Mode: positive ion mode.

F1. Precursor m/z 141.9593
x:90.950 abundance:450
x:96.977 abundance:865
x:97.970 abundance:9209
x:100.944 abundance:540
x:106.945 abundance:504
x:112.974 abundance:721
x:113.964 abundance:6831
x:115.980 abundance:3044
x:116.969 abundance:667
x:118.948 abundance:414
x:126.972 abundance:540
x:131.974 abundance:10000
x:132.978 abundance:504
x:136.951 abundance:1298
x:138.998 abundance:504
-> Reads as inorganic or metal-containing ion. Confidence 0.80. Elutes at 663 s.

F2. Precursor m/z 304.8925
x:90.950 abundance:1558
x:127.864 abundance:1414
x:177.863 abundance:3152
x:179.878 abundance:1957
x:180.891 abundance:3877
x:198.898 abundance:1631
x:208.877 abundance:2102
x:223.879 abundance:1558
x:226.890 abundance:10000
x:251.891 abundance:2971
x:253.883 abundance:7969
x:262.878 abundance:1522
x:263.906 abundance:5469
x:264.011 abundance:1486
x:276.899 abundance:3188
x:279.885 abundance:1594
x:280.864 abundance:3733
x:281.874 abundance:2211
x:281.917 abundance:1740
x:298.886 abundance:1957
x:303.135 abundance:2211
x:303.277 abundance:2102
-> Reads as inorganic or metal-containing ion. Confidence 0.65. Elutes at 665 s.

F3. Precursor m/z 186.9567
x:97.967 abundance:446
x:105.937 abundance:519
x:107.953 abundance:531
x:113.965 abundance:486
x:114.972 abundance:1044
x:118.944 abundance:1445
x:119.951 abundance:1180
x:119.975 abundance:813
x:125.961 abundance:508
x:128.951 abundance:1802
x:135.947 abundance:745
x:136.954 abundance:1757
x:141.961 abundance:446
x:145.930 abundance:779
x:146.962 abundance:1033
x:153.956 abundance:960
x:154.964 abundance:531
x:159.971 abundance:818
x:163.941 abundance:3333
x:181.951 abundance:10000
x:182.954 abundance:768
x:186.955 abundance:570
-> Reads as inorganic or metal-containing ion. Confidence 0.80. Elutes at 668 s.

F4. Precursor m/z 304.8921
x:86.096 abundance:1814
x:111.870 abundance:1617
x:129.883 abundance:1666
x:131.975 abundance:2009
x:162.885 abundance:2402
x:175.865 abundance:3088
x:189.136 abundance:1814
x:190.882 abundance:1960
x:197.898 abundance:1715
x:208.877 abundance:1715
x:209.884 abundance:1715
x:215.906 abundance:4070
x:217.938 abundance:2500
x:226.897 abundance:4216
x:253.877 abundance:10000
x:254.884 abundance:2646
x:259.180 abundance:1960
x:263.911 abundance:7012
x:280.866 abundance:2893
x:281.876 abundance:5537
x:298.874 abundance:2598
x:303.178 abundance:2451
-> Reads as inorganic or metal-containing ion. Confidence 0.65. Elutes at 668 s.

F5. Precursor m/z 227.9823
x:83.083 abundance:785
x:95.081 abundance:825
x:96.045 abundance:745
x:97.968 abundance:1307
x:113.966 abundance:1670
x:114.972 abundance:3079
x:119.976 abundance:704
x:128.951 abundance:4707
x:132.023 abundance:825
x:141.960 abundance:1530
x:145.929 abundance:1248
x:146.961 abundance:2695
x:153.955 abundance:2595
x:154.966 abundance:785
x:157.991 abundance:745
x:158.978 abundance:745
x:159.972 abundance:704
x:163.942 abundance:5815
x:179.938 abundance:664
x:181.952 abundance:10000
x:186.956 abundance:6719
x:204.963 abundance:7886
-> Reads as inorganic or metal-containing ion. Confidence 0.80. Elutes at 669 s.

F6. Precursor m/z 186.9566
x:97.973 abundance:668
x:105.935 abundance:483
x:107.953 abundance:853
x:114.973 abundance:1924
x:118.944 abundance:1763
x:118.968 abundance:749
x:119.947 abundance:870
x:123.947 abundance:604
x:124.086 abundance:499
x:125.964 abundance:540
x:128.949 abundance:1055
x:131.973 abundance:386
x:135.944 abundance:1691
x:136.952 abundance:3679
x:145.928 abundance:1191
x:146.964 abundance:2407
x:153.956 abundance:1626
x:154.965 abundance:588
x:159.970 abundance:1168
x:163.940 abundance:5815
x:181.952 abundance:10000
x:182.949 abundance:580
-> Reads as inorganic or metal-containing ion. Confidence 0.80. Elutes at 669 s.

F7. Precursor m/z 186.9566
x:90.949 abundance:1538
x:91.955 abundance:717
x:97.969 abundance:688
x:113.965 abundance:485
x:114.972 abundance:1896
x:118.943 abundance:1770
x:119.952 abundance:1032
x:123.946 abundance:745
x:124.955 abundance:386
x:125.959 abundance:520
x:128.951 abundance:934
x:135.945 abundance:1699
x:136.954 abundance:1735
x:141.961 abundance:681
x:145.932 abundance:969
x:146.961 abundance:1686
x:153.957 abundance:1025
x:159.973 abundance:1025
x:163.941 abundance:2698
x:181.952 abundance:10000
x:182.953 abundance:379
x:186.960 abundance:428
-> Reads as inorganic or metal-containing ion. Confidence 0.80. Elutes at 670 s.

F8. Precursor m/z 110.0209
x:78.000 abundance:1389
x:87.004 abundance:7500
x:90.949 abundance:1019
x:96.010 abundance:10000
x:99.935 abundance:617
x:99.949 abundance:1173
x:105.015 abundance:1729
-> Likely magnesium adduct ion: MgC2H4N3O+. A better scan would help confirm this. Confidence 0.90. Elutes at 670 s.

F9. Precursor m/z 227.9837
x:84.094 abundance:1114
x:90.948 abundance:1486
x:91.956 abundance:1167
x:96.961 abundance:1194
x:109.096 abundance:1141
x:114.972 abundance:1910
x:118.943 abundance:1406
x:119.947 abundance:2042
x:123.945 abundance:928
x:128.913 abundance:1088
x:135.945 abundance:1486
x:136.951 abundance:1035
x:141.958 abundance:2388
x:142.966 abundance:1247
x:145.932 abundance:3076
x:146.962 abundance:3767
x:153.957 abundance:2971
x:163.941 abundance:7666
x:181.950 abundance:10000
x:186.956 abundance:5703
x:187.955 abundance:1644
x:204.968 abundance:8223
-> Reads as inorganic or metal-containing ion. Confidence 0.80. Elutes at 671 s.

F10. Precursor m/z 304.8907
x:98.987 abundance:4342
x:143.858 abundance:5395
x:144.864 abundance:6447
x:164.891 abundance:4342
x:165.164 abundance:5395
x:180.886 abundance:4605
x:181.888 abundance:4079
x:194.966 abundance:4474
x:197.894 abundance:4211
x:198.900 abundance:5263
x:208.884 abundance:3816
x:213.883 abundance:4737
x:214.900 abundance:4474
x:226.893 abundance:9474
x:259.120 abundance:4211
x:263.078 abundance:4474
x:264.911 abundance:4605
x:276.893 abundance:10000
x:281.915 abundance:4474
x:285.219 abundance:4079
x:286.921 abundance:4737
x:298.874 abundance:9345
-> Reads as inorganic or metal-containing ion. Confidence 0.65. Elutes at 676 s.

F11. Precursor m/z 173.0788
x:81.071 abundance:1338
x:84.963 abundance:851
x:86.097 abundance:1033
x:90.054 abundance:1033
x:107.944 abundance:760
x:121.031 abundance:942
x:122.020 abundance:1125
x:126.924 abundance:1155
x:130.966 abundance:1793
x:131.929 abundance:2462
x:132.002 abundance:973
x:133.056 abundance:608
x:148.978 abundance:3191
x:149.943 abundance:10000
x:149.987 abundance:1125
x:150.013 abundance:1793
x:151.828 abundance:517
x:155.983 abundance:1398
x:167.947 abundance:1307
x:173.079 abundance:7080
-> Reads as inorganic or metal-containing ion. A better scan would help confirm this. Confidence 0.78. Elutes at 677 s.

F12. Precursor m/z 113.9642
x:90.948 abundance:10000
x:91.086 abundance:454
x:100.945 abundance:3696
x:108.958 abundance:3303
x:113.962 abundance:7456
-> Likely iron adduct ion: FeC2H4NO+. Confidence 0.96. Elutes at 686 s.

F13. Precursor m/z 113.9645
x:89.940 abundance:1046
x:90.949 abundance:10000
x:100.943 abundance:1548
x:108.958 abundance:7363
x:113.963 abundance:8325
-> Likely iron adduct ion: FeC2H4NO+. Confidence 0.96. Elutes at 687 s.

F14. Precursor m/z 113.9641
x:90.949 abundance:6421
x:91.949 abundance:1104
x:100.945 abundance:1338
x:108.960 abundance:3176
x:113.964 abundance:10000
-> Reads as inorganic or metal-containing ion. Confidence 0.80. Elutes at 688 s.

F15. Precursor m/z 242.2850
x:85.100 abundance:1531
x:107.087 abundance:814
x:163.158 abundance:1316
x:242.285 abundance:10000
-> Ion formula C16H36N+; adduct and structure open. Elutes at 713 s.

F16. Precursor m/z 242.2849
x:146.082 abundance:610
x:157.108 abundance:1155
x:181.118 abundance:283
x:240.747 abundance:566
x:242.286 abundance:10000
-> Ion formula C16H36N+; adduct and structure open. Elutes at 721 s.

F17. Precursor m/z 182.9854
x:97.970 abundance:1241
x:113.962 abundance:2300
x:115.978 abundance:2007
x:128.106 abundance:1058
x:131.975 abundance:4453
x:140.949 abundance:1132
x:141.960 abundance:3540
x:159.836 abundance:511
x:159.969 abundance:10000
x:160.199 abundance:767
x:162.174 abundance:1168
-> Reads as inorganic or metal-containing ion. Confidence 0.80. Elutes at 754 s.

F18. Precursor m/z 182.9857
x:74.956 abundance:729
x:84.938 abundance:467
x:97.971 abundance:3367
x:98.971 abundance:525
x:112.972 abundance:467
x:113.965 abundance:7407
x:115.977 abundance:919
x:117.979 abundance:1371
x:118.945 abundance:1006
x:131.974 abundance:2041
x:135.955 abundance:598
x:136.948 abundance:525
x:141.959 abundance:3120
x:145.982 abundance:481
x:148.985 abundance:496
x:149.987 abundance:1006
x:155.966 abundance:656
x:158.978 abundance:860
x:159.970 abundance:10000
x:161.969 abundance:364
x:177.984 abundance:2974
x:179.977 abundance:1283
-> Reads as inorganic or metal-containing ion. Confidence 0.80. Elutes at 765 s.

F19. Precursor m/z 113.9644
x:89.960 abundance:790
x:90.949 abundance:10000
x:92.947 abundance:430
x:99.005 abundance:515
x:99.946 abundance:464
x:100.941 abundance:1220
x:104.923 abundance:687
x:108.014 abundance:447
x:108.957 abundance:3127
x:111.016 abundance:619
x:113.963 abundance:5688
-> Reads as inorganic or metal-containing ion. Confidence 0.80. Elutes at 766 s.

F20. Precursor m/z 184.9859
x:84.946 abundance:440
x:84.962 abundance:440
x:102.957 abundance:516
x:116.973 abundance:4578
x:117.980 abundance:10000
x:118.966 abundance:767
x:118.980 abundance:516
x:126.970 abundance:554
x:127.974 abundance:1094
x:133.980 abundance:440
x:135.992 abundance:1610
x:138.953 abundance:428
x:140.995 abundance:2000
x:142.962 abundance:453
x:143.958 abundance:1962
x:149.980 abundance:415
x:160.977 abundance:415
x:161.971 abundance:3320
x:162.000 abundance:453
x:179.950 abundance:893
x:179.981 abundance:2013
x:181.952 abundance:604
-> Reads as inorganic or metal-containing ion. Confidence 0.80. Elutes at 766 s.

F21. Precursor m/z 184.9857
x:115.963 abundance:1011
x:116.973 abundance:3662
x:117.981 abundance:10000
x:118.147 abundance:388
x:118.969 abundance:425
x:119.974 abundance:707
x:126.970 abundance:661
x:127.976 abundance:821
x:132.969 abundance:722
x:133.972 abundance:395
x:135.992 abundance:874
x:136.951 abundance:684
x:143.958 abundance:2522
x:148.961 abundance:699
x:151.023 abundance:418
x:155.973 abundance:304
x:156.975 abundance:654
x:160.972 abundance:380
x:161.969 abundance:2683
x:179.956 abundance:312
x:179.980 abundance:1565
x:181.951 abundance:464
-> Reads as inorganic or metal-containing ion. Confidence 0.80. Elutes at 767 s.

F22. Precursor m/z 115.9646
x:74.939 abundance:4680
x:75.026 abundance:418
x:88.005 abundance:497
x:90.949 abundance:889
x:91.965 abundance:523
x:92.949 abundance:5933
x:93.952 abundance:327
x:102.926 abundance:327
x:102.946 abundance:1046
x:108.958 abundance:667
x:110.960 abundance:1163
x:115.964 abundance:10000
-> Reads as inorganic or metal-containing ion. Confidence 0.80. Elutes at 767 s.

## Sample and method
Sample origin: Homo sapiens
MS platform: maXis
Run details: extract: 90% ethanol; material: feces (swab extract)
Data set: AMG 500 09202016
Tags: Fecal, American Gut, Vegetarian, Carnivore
